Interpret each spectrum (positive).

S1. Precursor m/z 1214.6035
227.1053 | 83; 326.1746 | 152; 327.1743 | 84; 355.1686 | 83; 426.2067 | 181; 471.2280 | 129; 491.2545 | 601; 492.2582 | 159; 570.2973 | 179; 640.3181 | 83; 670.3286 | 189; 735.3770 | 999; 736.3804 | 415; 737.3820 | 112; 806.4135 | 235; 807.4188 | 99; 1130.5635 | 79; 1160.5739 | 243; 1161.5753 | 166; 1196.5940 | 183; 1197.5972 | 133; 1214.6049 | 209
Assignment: Mass differences fit H2O to 1196.5940, 3 H2O to 1160.5739. Eluted at 4.9 min.

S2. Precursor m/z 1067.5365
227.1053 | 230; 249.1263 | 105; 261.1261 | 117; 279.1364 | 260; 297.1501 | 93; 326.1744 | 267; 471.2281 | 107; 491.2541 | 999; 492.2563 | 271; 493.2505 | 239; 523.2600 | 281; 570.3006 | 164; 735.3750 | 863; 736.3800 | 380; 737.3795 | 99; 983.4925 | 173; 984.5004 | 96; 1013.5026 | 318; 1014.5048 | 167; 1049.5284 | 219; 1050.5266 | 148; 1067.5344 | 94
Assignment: Mass differences fit H2O to 1049.5284, 3 H2O to 1013.5026. Eluted at 4.6 min.

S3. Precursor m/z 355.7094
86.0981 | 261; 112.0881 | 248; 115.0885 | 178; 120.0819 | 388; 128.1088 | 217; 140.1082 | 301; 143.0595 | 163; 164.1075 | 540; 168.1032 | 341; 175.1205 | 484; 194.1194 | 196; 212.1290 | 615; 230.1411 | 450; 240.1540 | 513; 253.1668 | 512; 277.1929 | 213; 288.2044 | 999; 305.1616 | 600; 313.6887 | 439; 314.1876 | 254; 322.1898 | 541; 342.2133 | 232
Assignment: Fragments with one fitting formula: 143.0595 C9H7N2+. Eluted at 3.8 min.

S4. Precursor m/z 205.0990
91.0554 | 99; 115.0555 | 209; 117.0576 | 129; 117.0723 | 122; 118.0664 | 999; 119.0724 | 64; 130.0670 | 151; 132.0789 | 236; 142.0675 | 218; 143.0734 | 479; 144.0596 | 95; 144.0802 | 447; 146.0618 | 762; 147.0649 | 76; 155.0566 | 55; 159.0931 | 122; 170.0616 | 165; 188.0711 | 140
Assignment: C11H13N2O2+; most likely C11H12N2O2 as [M+H]+. No structure assigned. Eluted at 0.9 min.

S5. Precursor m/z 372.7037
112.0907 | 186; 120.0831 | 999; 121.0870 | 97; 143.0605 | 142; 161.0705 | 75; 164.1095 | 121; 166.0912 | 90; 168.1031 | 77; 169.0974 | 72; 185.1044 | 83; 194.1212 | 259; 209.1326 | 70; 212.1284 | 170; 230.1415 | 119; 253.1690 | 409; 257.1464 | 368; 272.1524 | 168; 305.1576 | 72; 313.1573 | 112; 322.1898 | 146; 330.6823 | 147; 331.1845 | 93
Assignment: Fragments with one fitting formula: 143.0605 C9H7N2+. Eluted at 4.1 min.

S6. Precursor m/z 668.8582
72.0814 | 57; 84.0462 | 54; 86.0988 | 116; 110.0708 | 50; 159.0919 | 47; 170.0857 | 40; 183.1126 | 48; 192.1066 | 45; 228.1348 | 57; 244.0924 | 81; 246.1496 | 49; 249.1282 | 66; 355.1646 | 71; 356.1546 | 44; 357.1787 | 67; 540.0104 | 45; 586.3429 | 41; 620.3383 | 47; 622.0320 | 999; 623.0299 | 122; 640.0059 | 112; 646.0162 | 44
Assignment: Fragments with one fitting formula: 110.0708 C5H8N3+, 72.0814 C4H10N+. Eluted at 3.9 min.

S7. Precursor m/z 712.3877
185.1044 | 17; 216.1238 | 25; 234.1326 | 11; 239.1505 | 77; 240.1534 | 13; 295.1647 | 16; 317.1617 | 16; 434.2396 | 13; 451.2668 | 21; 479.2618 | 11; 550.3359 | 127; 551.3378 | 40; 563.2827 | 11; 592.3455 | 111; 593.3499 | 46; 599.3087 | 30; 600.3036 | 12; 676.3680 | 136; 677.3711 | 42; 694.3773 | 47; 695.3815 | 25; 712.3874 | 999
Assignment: Mass differences fit H2O to 694.3773, 2 H2O to 676.3680, C6H10O5 to 550.3359. Tentative formulas, best first: C34H59NNaO13+ (score 0.37, explains 94%). Eluted at 3.2 min.

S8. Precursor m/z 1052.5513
217.1361 | 124; 227.1049 | 240; 245.1308 | 134; 247.1468 | 84 [C19H19+]; 316.1679 | 91; 318.1840 | 105; 326.1744 | 322 [C20H24NO3+]; 415.2379 | 99; 471.2284 | 170; 491.2545 | 999; 492.2569 | 271; 534.3129 | 89; 562.3063 | 156; 570.2966 | 180; 735.3760 | 821; 736.3798 | 369; 737.3832 | 94; 788.4036 | 82; 806.4130 | 234; 807.4173 | 105; 887.4724 | 144; 1052.5515 | 607 [C55H74N9O12+ (precursor)]
Assignment: Tentatively CC(NC(=O)C(NC(=O)C(N)Cc1ccccc1)C(C)C)C(=O)N1CCCC1C(=O)NC(Cc1ccccc1)C(=O)N1CCCC1C(=O)NC(CCC(=O)O)C(=O)NC(C(=O)NC(Cc1ccccc1)C(=O)O)C(C)C or a related isomer (C55H73N9O12, [M+H]+). Likely class: Carboxylic acids and derivatives. This scan alone may not settle the call. Eluted at 5.0 min.
Chance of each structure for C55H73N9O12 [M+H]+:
0.60 CC(NC(=O)C(NC(=O)C(N)Cc1ccccc1)C(C)C)C(=O)N1CCCC1C(=O)NC(Cc1ccccc1)C(=O)N1CCCC1C(=O)NC(CCC(=O)O)C(=O)NC(C(=O)NC(Cc1ccccc1)C(=O)O)C(C)C
0.40 something else

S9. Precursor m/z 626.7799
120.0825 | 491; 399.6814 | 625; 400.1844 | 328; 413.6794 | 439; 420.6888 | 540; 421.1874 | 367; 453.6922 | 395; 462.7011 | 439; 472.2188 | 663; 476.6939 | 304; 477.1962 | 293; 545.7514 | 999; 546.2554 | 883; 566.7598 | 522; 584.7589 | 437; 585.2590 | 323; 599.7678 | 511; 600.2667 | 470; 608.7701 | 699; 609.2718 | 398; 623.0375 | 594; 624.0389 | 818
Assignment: Mass differences fit H2O to 608.7701, HCN to 599.7678, C2H4O2 to 566.7598. Eluted at 4.9 min.

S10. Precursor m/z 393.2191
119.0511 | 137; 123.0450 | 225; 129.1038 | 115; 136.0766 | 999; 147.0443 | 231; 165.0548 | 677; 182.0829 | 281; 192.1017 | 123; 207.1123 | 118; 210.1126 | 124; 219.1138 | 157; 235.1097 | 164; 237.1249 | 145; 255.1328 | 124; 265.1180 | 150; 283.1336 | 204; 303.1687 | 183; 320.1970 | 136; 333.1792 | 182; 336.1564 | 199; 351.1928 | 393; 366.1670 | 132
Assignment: Fragments with one fitting formula: 136.0766 C8H10NO+, 123.0450 C7H7O2+. Possible markers: 136.0766 (tyrosine immonium). Eluted at 3.1 min.

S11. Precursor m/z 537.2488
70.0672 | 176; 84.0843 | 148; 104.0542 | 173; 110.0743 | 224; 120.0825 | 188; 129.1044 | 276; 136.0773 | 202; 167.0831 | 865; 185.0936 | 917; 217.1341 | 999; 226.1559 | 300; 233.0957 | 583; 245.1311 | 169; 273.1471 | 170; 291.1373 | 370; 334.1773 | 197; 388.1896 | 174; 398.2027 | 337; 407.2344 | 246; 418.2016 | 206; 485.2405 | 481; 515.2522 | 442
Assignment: Not annotated. Eluted at 3.8 min.

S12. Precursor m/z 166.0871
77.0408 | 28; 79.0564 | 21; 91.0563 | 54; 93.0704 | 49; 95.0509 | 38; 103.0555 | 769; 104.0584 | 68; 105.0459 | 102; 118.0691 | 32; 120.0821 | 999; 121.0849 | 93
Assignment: Ion formula probably C9H12NO2+. This scan alone may not settle the call. Eluted at 0.5 min.

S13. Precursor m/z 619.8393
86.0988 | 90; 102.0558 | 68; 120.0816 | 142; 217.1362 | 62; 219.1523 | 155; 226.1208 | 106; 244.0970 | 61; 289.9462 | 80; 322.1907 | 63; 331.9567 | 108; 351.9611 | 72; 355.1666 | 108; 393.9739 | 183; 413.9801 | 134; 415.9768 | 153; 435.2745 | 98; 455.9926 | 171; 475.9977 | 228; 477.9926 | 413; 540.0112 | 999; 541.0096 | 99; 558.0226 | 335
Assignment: Likely inorganic or metal-containing ion. Eluted at 4.5 min.

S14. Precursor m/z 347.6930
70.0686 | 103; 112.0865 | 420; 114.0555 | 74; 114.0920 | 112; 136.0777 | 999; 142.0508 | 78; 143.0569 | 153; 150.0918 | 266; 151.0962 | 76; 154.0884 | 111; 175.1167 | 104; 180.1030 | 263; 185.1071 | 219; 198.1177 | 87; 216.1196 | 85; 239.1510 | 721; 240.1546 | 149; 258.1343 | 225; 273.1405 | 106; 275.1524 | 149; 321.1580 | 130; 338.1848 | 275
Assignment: Fragments with one fitting formula: 114.0920 C6H12NO+, 114.0555 C5H8NO2+, 112.0865 C5H10N3+. Eluted at 3.2 min.

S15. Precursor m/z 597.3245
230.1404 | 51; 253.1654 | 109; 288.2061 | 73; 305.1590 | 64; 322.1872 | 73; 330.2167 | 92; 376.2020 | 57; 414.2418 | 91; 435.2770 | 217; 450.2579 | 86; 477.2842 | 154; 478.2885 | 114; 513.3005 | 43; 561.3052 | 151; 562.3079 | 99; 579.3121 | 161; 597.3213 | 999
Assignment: Mass differences fit H2O to 579.3121, 2 H2O to 561.3052. Eluted at 3.4 min.

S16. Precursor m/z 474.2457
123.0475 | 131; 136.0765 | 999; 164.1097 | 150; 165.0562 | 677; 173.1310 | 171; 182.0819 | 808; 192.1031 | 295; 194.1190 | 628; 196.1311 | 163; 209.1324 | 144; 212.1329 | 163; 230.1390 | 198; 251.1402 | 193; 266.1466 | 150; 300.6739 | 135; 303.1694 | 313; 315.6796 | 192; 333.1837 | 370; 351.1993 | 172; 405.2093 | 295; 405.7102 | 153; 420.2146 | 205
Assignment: Mass differences fit 3 H2O to 420.2146. Fragments with one fitting formula: 136.0765 C8H10NO+. Possible markers: 136.0765 (tyrosine immonium). Eluted at 3.1 min.

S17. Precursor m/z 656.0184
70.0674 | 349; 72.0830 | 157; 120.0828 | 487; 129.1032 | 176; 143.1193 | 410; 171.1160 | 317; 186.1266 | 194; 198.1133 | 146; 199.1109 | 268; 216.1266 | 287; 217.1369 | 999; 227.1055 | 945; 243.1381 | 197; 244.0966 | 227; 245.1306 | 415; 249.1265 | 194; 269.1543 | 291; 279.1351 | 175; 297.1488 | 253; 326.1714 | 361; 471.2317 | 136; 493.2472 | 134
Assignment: Fragments with one fitting formula: 171.1160 C13H15+, 129.1032 C6H13N2O+. Eluted at 4.2 min.

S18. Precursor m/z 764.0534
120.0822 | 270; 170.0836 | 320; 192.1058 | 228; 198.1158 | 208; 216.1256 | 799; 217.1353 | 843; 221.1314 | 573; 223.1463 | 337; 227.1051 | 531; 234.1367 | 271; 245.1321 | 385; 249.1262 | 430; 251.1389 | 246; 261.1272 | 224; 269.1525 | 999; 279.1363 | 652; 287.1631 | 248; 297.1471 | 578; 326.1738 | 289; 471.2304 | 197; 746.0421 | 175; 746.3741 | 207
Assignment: Mass differences fit H2O to 746.0421. Eluted at 4.2 min.

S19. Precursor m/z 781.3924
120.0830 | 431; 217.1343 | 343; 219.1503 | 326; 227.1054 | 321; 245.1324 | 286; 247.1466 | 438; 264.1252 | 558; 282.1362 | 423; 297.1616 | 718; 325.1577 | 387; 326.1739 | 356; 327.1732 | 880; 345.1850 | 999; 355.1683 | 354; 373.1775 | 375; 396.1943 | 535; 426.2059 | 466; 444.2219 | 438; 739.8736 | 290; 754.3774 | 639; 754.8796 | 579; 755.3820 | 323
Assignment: Not annotated. Eluted at 4.4 min.

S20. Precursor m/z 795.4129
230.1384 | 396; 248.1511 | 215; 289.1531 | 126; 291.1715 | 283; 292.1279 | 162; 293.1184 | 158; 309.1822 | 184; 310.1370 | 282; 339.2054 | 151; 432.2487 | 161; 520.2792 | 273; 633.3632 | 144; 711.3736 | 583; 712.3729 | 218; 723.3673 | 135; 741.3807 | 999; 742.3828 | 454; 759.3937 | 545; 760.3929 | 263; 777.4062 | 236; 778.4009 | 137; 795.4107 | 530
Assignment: Mass differences fit 2 H2O to 759.3937, 3 H2O to 741.3807. Eluted at 3.7 min.

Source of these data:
Source given for the study: food metagenome
Instrument: maXis
This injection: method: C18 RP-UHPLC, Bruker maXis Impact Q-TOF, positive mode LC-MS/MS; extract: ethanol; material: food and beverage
Data set: Global Foodomics dataset 3500
Repository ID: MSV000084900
